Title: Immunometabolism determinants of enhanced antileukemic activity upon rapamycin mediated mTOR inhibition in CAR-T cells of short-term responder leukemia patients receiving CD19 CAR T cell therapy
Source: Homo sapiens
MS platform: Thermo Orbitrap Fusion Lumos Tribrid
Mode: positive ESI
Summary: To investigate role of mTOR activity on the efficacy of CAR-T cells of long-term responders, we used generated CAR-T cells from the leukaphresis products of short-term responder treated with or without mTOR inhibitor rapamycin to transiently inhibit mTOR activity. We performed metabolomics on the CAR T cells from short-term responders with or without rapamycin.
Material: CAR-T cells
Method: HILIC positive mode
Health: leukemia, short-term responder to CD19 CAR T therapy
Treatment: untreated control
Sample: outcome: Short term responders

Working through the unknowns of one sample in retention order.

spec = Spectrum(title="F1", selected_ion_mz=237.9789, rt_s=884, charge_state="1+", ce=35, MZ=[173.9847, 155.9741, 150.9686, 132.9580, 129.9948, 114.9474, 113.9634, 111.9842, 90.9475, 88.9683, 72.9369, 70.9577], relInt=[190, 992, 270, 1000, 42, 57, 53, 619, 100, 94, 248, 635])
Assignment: Likely inorganic or metal-containing ion. Estimated probability 0.80.

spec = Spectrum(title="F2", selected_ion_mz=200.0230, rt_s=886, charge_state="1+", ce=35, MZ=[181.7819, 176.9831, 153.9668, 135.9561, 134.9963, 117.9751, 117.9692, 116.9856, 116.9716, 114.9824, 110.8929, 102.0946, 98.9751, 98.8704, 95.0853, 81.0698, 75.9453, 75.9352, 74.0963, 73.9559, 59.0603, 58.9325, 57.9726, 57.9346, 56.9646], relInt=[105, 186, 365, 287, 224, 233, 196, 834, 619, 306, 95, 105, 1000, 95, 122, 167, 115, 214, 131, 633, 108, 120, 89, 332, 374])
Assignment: Likely inorganic or metal-containing ion. Estimated probability 0.80.

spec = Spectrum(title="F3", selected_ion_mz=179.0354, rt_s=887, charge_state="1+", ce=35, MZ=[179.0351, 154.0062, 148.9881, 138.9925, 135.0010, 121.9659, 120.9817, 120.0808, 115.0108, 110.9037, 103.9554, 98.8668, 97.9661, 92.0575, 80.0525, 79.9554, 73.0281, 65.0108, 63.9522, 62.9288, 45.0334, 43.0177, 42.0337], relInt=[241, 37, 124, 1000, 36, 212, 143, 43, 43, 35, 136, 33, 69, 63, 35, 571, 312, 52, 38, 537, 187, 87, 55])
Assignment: Small ions: 73.0281 C3H5O2+, 45.0334 C2H5O+, 43.0177 C2H3O+.

spec = Spectrum(title="F4", selected_ion_mz=74.0964, rt_s=888, charge_state="1+", ce=35, MZ=[74.0962, 67.1026, 56.0494, 51.0260, 50.7254, 49.9172, 46.0650], relInt=[1000, 16, 33, 15, 18, 14, 186], ann=["C4H12N+ (precursor)", "", "", "", "", "", "C2H8N+"])
Assignment: Ion formula C4H12N+; adduct and structure open. Class: Organonitrogen compounds. May be an in-source fragment. Estimated probability 1.00.

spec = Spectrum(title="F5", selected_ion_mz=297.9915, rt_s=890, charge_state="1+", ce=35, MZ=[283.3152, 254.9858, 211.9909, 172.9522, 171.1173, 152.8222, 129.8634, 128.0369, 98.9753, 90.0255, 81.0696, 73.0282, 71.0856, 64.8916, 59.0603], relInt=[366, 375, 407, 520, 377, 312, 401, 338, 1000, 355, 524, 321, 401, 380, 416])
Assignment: Likely inorganic or metal-containing ion. This scan alone may not settle the call. Estimated probability 0.78.

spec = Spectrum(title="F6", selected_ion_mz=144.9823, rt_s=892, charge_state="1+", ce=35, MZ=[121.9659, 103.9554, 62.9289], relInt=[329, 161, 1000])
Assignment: Likely inorganic or metal-containing ion. Estimated probability 0.80.

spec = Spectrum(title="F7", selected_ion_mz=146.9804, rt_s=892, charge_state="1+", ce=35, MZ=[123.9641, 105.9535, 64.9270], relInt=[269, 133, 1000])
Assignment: Likely inorganic or metal-containing ion. Estimated probability 0.80.

spec = Spectrum(title="F8", selected_ion_mz=74.0964, rt_s=893, charge_state="1+", ce=35, MZ=[74.0962, 66.2434, 63.9034, 61.6677, 56.0493, 50.7254, 46.0650, 45.2456, 44.1707], relInt=[1000, 13, 12, 13, 37, 22, 171, 14, 13], ann=["C4H12N+ (precursor)", "", "", "", "", "", "C2H8N+", "", ""])
Assignment: Ion formula C4H12N+; adduct and structure open. Class: Organonitrogen compounds. May be an in-source fragment. Estimated probability 1.00.

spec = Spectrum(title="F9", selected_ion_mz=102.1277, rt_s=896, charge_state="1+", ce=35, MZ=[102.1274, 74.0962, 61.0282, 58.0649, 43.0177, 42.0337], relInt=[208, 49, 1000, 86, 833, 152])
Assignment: Ion formula C6H16N+; adduct and structure open. Some main peaks are unassigned, so the spectrum may be mixed.

spec = Spectrum(title="F10", selected_ion_mz=74.0965, rt_s=897, charge_state="1+", ce=35, MZ=[74.0962, 66.2330, 62.6869, 59.7864, 59.4120, 57.9591, 57.0333, 56.0493, 52.4433, 50.7256, 46.0650, 42.4827, 42.0391, 40.9896], relInt=[1000, 14, 13, 12, 14, 13, 17, 32, 16, 19, 210, 14, 14, 13], ann=["C4H12N+ (precursor)", "", "", "", "", "", "", "", "", "", "C2H8N+", "", "", ""])
Assignment: Ion formula C4H12N+; adduct and structure open. Class: Organonitrogen compounds. May be an in-source fragment. Estimated probability 1.00.

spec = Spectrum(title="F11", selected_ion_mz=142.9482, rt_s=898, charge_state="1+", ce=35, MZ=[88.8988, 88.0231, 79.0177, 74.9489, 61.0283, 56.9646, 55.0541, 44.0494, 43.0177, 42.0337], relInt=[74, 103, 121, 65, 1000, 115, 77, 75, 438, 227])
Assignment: Not annotated.

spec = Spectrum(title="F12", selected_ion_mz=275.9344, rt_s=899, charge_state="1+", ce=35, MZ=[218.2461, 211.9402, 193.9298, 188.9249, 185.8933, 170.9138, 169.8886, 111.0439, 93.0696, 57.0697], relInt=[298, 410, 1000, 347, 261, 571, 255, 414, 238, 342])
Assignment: Likely inorganic or metal-containing ion. Estimated probability 0.80.

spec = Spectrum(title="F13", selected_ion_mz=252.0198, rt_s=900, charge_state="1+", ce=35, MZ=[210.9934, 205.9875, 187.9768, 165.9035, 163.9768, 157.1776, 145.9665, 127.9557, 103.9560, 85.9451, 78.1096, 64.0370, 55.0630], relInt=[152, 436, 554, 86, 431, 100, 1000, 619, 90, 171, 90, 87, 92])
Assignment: Likely inorganic or metal-containing ion. Estimated probability 0.80.

spec = Spectrum(title="F14", selected_ion_mz=72.0807, rt_s=903, charge_state="1+", ce=35, MZ=[72.0806, 57.0571, 56.0493, 55.0541, 53.0385, 50.7254, 44.0494, 43.0415, 42.0337], relInt=[911, 656, 138, 941, 37, 55, 184, 343, 1000], ann=["C4H10N+ (precursor)", "", "C3H6N+", "C4H7+", "", "", "C2H6N+", "", "C2H4N+"])
Assignment: Ion C4H10N+, likely [M+H]+ of C4H9N; structure open. Estimated probability 0.95.

spec = Spectrum(title="F15", selected_ion_mz=114.0662, rt_s=904, charge_state="1+", ce=35, MZ=[114.0659, 108.9360, 97.0838, 97.0758, 96.0806, 73.0397, 72.0806, 71.0603, 70.0649, 67.0289, 60.0556, 59.0603, 58.0650, 57.0572, 56.0493, 56.0129, 55.0541, 46.9719, 44.0493, 44.0130, 43.0416, 43.0372, 43.0289, 43.0178, 42.0337, 41.0385], relInt=[221, 82, 88, 270, 118, 96, 1000, 147, 380, 891, 180, 181, 93, 88, 283, 154, 756, 77, 475, 99, 79, 77, 403, 112, 893, 106], ann=["C4H8N3O+ (precursor)", "", "", "", "", "C2H5N2O+", "", "C3H7N2+", "", "C3H3N2+", "", "C2H7N2+", "C3H8N+", "", "C3H6N+", "C2H2NO+", "", "", "C2H6N+", "CH2NO+", "", "", "", "C2H3O+", "C2H4N+", "C3H5+"])
Assignment: Ion C4H8N3O+, likely [M+H]+ of C4H7N3O; structure open. Estimated probability 0.78. The spectrum may be mixed.

spec = Spectrum(title="F16", selected_ion_mz=137.0822, rt_s=905, charge_state="1+", ce=35, MZ=[122.0711, 111.0914, 98.0710, 98.0472, 96.0805, 95.0492, 94.0649, 93.0697, 83.0601, 81.0445, 67.0541, 57.0445, 57.0207, 56.9646, 56.0494, 55.0541, 54.0336, 44.0494, 43.0177, 42.0337], relInt=[65, 38, 296, 72, 43, 40, 35, 40, 31, 172, 34, 243, 117, 71, 48, 42, 127, 46, 131, 1000], ann=["", "", "C4H8N3+", "", "", "", "", "", "", "C4H5N2+", "", "C2H5N2+", "", "", "C3H6N+", "C4H7+", "C3H4N+", "C2H6N+", "", "C2H4N+"])
Assignment: Best ion formula, uncertain: C6H9N4+. Estimated probability 0.62.
